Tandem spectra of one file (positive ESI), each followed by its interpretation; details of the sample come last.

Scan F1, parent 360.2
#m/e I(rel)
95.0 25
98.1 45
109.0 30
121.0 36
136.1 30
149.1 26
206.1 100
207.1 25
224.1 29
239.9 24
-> Ion formula probably C20H26NO5+. Retention 244 s.

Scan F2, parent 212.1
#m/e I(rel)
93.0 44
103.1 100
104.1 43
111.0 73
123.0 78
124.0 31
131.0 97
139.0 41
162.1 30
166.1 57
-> [M+H]+ of C10H13NO4; best candidate, uncertain: methyldopa, CC(N)(Cc1ccc(O)c(O)c1)C(=O)O. Retention 37 s.
Structure candidates for C10H13NO4 [M+H]+, most likely first: methyldopa, CC(N)(Cc1ccc(O)c(O)c1)C(=O)O: 0.56; not listed: 0.44

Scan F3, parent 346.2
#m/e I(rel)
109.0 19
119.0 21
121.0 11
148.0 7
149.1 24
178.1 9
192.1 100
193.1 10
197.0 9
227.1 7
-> [M+H]+ of C19H23NO5; best candidate, uncertain: COc1cccc(OC)c1OCCNCC1COc2ccccc2O1. Retention 219 s.
Structure candidates for C19H23NO5 [M+H]+, most likely first: COc1cccc(OC)c1OCCNCC1COc2ccccc2O1: 0.56; not listed: 0.44

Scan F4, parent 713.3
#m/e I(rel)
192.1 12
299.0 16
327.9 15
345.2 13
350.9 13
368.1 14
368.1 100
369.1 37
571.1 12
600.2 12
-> [2M+Na]+ of C19H23NO5; a weak lead is COc1cccc(OC)c1OCCNCC1COc2ccccc2O1 or something close to it. This ion alone may not settle the call. Retention 223 s.

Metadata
Mass spectrometer: maXis
Study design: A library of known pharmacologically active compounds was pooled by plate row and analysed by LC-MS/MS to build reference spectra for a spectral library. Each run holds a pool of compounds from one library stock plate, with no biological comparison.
Preparation in this study: Stock compounds (10 mM DMSO) pooled per row into methanol, diluted to 10 µM; Kinetex C18 column, 7 min water-acetonitrile gradient with 0.1% formic acid; Bruker maXis qTOF, positive ESI, data-dependent MS/MS.
Dose: 10 µM
Run type: standard
Extract: methanol
Title: NIH Pharmacologically Active Library
